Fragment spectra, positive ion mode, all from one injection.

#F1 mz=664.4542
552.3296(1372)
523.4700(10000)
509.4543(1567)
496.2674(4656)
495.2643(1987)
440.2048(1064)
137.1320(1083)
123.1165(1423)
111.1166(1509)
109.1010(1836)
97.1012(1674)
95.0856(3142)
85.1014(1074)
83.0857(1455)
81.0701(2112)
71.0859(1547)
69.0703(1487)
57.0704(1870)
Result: By mass alone: 137.1320 C10H17+, 123.1165 C9H15+, 111.1166 C8H15+, 109.1010 C8H13+, 97.1012 C7H13+, 95.0856 C7H11+, 85.1014 C6H13+, 83.0857 C6H11+, 81.0701 C6H9+, 71.0859 C5H11+, 69.0703 C5H9+, 57.0704 C4H9+. Tentative formulas, best first: C34H67NO9P+ (score 0.15, explains 92%). Observed at 1598 s.

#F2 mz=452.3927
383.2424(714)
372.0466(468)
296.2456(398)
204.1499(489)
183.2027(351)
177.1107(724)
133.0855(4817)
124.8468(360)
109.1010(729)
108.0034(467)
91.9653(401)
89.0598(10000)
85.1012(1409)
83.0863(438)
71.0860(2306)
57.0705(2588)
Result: [M+NH4]+ of C24H50O6; a weak lead is CCCCCCCCCCCCCCOCCOCCOCCOCCOCCO or something close to it. (p = 0.52). Observed at 1548 s.
Peak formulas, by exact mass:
57.0705 C4H9+
71.0860 C5H11+
83.0863 C6H11+
85.1012 C6H13+
109.1010 C8H13+
Ranked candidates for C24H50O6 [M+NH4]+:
0.37 CCCCCCCCCCCCCCOCCOCCOCCOCCOCCO
0.63 none of these

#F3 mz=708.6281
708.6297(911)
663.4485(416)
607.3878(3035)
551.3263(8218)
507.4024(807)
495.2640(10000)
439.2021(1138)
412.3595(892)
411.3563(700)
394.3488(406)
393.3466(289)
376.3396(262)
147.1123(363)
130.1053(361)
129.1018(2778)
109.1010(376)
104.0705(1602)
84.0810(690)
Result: Ion formula probably C43H83N2O5+. The selected precursor is its M+1 isotope peak. Observed at 1542 s.

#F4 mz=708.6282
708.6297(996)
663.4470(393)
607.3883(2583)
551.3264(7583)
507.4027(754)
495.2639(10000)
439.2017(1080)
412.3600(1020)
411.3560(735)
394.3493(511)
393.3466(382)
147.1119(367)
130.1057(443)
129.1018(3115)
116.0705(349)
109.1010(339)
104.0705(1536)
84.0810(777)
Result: Ion formula probably C43H83N2O5+. The selected precursor is its M+1 isotope peak. Observed at 1587 s.

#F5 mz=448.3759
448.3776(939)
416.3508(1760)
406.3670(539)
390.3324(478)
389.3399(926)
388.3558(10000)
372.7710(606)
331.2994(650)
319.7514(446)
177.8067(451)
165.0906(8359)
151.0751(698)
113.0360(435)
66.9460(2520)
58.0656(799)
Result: Ion formula probably C28H50NO3+. (p = 0.71). Observed at 1595 s.
Peak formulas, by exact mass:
58.0656 C3H8N+
151.0751 C9H11O2+
165.0906 C10H13O2+
331.2994 C23H39O+ loss of C5H11NO2
388.3558 C26H46NO+ loss of C2H4O2
389.3399 C26H45O2+ loss of C2H5NO
406.3670 C26H48NO2+ loss of C2H2O
416.3508 C27H46NO2+ loss of CH4O
448.3776 C28H50NO3+ precursor
Ranked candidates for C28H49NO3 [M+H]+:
0.40 N-[2-(3,4-dimethoxyphenyl)ethyl]octadecanamide, CCCCCCCCCCCCCCCCCC(=O)NCCc1ccc(OC)c(OC)c1
0.60 none of these

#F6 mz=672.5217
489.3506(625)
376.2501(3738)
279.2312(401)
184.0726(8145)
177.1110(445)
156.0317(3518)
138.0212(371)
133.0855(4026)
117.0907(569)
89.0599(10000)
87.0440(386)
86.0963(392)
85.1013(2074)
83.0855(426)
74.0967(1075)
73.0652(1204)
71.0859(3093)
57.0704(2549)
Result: By mass alone: 89.0599 C4H9O2+, 85.1013 C6H13+, 74.0967 C4H12N+, 73.0652 C4H9O+, 71.0859 C5H11+, 57.0704 C4H9+. Commonly read as 89.0599 (polyethylene glycol unit), though other structures fit. Observed at 1503 s.

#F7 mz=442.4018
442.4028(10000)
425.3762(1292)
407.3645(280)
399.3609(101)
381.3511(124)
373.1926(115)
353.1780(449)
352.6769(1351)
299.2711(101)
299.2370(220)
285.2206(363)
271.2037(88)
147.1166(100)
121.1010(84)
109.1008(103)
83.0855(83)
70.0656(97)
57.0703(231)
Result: Precursor loses NH3 to 425.3762. By mass alone: 147.1166 C11H15+, 121.1010 C9H13+, 109.1008 C8H13+, 83.0855 C6H11+, 70.0656 C4H8N+, 57.0703 C4H9+. Observed at 1579 s.

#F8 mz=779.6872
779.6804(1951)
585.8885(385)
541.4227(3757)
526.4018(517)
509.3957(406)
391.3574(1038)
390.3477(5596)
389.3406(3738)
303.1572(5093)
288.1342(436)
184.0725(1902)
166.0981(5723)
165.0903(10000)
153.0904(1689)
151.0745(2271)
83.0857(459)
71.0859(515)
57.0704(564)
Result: Possibly a dimer of the ion at 390.3477. By mass alone: 71.0859 C5H11+, 57.0704 C4H9+. Observed at 1563 s.

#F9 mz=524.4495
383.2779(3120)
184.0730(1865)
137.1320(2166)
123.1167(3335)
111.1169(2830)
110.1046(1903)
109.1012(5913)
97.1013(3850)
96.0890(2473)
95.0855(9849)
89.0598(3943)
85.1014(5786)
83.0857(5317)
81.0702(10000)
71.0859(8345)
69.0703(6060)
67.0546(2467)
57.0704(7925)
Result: By mass alone: 137.1320 C10H17+, 123.1167 C9H15+, 111.1169 C8H15+, 109.1012 C8H13+, 97.1013 C7H13+, 95.0855 C7H11+, 89.0598 C4H9O2+, 85.1014 C6H13+, 83.0857 C6H11+, 81.0702 C6H9+, 71.0859 C5H11+, 69.0703 C5H9+, 67.0546 C5H7+, 57.0704 C4H9+. Commonly read as 89.0598 (polyethylene glycol unit), though other structures fit. Observed at 1540 s.

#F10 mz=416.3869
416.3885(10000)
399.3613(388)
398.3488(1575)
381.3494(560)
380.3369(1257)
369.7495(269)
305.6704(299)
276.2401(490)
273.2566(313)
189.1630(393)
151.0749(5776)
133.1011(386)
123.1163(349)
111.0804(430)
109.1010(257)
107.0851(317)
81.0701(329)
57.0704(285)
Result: Ion formula C28H50NO+; adduct and structure open. This ion alone may not settle the call. Observed at 1613 s.

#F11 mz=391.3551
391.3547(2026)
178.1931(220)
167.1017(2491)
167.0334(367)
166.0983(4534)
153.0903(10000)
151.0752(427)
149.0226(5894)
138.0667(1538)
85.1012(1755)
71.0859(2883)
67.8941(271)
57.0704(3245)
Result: C26H47O2+; most likely C26H46O2 as [M+H]+. No structure assigned. (p = 0.73). Observed at 1507 s.
Peak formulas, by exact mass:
57.0704 C4H9+
71.0859 C5H11+
85.1012 C6H13+
138.0667 C8H10O2+•
151.0752 C9H11O2+
153.0903 C9H13O2+
166.0983 C10H14O2+•
391.3547 C26H47O2+ precursor
Ranked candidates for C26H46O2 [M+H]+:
0.09 CCCCCCCCCCCCCCCCCc1cc(OC)c(C)c(OC)c1 (in silico)
0.03 1,4-dimethoxy-2,3-di(nonyl)benzene, CCCCCCCCCc1c(OC)ccc(OC)c1CCCCCCCCC
0.88 none of these

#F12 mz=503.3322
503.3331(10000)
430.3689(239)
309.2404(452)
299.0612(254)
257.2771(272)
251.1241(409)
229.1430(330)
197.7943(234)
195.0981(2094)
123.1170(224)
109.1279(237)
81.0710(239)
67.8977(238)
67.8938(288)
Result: Ion formula probably C28H48NaO6+. Observed at 1527 s.
Peak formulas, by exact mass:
123.1170 C9H15+
195.0981 C9H16NaO3+
229.1430 C12H21O4+
251.1241 C12H20NaO4+
503.3331 C28H48NaO6+ precursor

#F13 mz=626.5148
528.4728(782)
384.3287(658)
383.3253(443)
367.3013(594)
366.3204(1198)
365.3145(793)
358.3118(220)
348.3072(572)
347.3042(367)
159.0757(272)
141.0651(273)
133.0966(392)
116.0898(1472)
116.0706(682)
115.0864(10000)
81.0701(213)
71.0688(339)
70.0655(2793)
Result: C36H69N2O6+; most likely C36H68N2O6 as [M+H]+. No structure assigned. The selected precursor is its M+1 isotope peak. (p = 0.76). Observed at 1557 s.

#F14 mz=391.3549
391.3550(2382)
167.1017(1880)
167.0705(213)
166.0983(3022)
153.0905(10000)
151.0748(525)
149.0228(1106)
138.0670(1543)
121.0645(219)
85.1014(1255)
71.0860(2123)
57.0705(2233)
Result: C26H47O2+; most likely C26H46O2 as [M+H]+. No structure assigned. (p = 0.73). Observed at 1611 s.
Peak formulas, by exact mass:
57.0705 C4H9+
71.0860 C5H11+
85.1014 C6H13+
138.0670 C8H10O2+•
151.0748 C9H11O2+
153.0905 C9H13O2+
166.0983 C10H14O2+•
391.3550 C26H47O2+ precursor
Ranked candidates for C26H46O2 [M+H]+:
0.09 CCCCCCCCCCCCCCCCCc1cc(OC)c(C)c(OC)c1 (in silico)
0.03 1,4-dimethoxy-2,3-di(nonyl)benzene, CCCCCCCCCc1c(OC)ccc(OC)c1CCCCCCCCC
0.88 none of these

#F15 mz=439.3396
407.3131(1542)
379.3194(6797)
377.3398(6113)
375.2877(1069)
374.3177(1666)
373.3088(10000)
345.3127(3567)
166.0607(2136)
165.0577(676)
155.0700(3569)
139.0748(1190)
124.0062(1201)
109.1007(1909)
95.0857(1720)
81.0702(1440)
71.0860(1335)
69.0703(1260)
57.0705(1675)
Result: C26H47O5+; most likely C26H46O5 as [M+H]+. No structure assigned. (p = 0.82). Observed at 1565 s.
Peak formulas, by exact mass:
57.0705 C4H9+
69.0703 C5H9+
71.0860 C5H11+
81.0702 C6H9+
95.0857 C7H11+
109.1007 C8H13+
139.0748 C8H11O2+
155.0700 C8H11O3+
373.3088 C25H41O2+ loss of CH6O3
374.3177 C25H42O2+•
375.2877 C24H39O3+ loss of C2H8O2
377.3398 C25H45O2+ loss of CH2O3
379.3194 C24H43O3+ loss of C2H4O2
407.3131 C25H43O4+ loss of CH4O

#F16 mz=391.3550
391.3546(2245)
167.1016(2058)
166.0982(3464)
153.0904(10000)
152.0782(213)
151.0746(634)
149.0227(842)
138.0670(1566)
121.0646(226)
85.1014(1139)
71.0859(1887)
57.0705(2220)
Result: C26H47O2+; most likely C26H46O2 as [M+H]+. No structure assigned. (p = 0.73). Observed at 1547 s.
Peak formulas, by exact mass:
57.0705 C4H9+
71.0859 C5H11+
85.1014 C6H13+
138.0670 C8H10O2+•
151.0746 C9H11O2+
153.0904 C9H13O2+
166.0982 C10H14O2+•
391.3546 C26H47O2+ precursor
Ranked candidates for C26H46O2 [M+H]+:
0.09 CCCCCCCCCCCCCCCCCc1cc(OC)c(C)c(OC)c1 (in silico)
0.03 1,4-dimethoxy-2,3-di(nonyl)benzene, CCCCCCCCCc1c(OC)ccc(OC)c1CCCCCCCCC
0.88 none of these

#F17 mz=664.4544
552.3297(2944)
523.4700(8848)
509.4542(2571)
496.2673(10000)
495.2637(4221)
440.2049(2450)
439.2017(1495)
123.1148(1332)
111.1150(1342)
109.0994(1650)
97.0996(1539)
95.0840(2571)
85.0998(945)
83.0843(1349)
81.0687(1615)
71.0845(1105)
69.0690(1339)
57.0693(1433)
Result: Ion formula C42H64O4P+; adduct and structure open. The selected precursor is its M+1 isotope peak. Observed at 1522 s.

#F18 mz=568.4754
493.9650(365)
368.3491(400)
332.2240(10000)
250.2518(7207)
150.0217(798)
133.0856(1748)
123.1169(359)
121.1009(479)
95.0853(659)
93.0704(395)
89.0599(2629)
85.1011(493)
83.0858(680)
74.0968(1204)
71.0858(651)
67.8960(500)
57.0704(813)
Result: By mass alone: 95.0853 C7H11+, 89.0599 C4H9O2+, 83.0858 C6H11+, 74.0968 C4H12N+, 71.0858 C5H11+, 57.0704 C4H9+. Commonly read as 89.0599 (polyethylene glycol unit), though other structures fit. Observed at 1531 s.

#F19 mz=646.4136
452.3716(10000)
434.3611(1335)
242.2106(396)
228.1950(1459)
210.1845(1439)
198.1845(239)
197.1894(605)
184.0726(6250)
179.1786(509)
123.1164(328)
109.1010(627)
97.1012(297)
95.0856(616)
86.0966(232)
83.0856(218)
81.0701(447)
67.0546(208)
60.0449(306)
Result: By mass alone: 109.1010 C8H13+, 95.0856 C7H11+. Observed at 1586 s.

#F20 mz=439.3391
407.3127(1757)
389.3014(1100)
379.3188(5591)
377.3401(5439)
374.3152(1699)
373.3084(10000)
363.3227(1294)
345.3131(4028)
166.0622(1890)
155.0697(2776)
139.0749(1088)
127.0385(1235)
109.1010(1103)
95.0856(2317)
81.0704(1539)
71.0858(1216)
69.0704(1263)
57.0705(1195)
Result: C26H47O5+; most likely C26H46O5 as [M+H]+. No structure assigned. (p = 0.82). Observed at 1598 s.
Peak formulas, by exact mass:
57.0705 C4H9+
69.0704 C5H9+
71.0858 C5H11+
81.0704 C6H9+
95.0856 C7H11+
109.1010 C8H13+
127.0385 C6H7O3+
139.0749 C8H11O2+
155.0697 C8H11O3+
166.0622 C9H10O3+•
345.3131 C24H41O+ loss of C2H6O4
373.3084 C25H41O2+ loss of CH6O3
377.3401 C25H45O2+ loss of CH2O3
379.3188 C24H43O3+ loss of C2H4O2

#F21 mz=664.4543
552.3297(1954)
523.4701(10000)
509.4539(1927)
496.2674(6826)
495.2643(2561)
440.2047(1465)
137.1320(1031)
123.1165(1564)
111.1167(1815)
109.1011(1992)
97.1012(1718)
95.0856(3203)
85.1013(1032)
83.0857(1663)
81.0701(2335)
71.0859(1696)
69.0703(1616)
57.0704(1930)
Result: Ion formula probably C42H64O4P+. The selected precursor is its M+1 isotope peak. (p = 0.57). Observed at 1570 s.

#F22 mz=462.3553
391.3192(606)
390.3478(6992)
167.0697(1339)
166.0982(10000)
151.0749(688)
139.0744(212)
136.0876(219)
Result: Tentative formulas, best first: C28H48NO4+ (score 0.87, explains 94%). If right, neutral C28H47NO4, [M+H]+. Assuming C28H48NO4+: fragment formulas: 391.3192 C25H43O3+, 167.0697 C9H11O3+, 151.0749 C9H11O2+. Observed at 1586 s.

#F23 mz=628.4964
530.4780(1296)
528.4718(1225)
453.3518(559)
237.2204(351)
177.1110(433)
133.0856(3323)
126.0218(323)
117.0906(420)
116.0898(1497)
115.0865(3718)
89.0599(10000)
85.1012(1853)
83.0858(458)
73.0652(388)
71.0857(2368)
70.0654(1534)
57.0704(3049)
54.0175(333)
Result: [M+NH4]+ of C32H66O10; a weak lead is CCCCCCCCCCCCCCOCCOCCOCCOCCOCCOCCOCCOCCOCCO or something close to it. Likely class: Organooxygen compounds. (p = 0.51). Observed at 1510 s.
Peak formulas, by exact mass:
57.0704 C4H9+
71.0857 C5H11+
83.0858 C6H11+
85.1012 C6H13+
89.0599 C4H9O2+
133.0856 C6H13O3+
177.1110 C8H17O4+
530.4780 C31H64NO5+ loss of CH6O5
Ranked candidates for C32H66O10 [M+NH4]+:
0.27 CCCCCCCCCCCCCCOCCOCCOCCOCCOCCOCCOCCOCCOCCO
0.03 CCCCCCCCCCCCOCCOCCOCCOCCOCCOCCOCCOCCOCCOCC
0.70 none of these

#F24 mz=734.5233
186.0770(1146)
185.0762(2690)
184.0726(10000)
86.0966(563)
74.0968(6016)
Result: By mass alone: 86.0966 C5H12N+, 74.0968 C4H12N+. Observed at 1502 s.

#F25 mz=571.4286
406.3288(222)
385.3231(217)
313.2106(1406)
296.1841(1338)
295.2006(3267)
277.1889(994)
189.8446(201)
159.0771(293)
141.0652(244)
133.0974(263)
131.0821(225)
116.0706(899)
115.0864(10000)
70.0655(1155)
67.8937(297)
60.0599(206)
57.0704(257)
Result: C31H59N2O7+; most likely C31H58N2O7 as [M+H]+. No structure assigned. This scan alone may not settle the call. (p = 0.90). Observed at 1565 s.
Peak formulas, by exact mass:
70.0655 C4H8N+
115.0864 C5H11N2O+
116.0706 C5H10NO2+
295.2006 C16H27N2O3+
296.1841 C16H26NO4+
313.2106 C16H29N2O4+

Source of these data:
Species: Olleya algicola
Instrument: Q Exactive Plus
Preparation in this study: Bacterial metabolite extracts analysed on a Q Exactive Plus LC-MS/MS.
Setting: Wadden Sea isolate
Material: bacterial metabolite extract
Project: microbeMASST submission MPI Bremen
